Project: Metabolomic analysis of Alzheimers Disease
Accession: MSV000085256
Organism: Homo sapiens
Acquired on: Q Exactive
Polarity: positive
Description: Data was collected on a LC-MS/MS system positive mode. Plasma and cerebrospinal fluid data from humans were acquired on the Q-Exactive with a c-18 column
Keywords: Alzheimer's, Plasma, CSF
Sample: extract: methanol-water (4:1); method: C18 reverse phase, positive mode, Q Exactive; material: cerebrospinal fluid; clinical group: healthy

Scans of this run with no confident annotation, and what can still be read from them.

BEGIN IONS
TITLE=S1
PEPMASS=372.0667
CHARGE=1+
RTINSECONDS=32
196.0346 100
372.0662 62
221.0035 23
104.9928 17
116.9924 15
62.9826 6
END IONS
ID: Mass differences fit C6H8O6 to 196.0346. Ranked ion formulas (unconfirmed): C15H19NO6PS+ 0.85. If right, neutral C15H18NO6PS, [M+H]+.

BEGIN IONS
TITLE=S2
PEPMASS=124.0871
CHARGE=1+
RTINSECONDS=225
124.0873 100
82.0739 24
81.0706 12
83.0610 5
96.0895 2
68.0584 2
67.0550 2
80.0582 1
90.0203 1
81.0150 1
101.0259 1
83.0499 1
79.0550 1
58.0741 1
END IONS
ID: C6H10N3+; most likely C6H9N3 as [M+H]+. No structure assigned.

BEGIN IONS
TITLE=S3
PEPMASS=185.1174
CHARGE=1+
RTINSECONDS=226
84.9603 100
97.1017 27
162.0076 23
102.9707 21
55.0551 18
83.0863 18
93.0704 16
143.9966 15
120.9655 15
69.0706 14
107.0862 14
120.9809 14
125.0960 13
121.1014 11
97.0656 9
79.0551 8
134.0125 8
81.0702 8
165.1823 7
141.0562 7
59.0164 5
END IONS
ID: Tentative composition C10H17O3+. Much of the strong signal is not assigned to this ion.

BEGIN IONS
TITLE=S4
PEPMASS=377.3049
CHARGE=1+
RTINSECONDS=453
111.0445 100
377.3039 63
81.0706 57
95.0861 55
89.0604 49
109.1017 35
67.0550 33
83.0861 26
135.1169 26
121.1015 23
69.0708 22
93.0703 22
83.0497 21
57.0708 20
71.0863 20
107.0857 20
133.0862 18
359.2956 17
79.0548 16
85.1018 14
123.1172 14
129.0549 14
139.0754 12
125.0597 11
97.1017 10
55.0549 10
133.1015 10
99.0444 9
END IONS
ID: Mass differences fit H2O to 359.2956. Small ions: 135.1169 C10H15+, 133.1015 C10H13+, 133.0862 C6H13O3+, 129.0549 C6H9O3+, 123.1172 C9H15+, 111.0445 C6H7O2+, 109.1017 C8H13+, 107.0857 C8H11+, 99.0444 C5H7O2+, 97.1017 C7H13+, 95.0861 C7H11+, 93.0703 C7H9+, 89.0604 C4H9O2+, 85.1018 C6H13+, 83.0861 C6H11+, 83.0497 C5H7O+, 81.0706 C6H9+, 79.0548 C6H7+, 71.0863 C5H11+, 67.0550 C5H7+, 55.0549 C4H7+. Often a marker: 133.0862 (polyethylene glycol unit), 89.0604 (polyethylene glycol unit); isomers are possible.

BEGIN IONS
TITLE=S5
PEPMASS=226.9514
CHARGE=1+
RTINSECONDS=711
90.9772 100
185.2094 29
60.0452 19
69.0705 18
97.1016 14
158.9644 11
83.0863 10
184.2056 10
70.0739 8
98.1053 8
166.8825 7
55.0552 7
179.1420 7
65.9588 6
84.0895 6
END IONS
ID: Likely salt cluster ion: C3HO4F3Na3+.
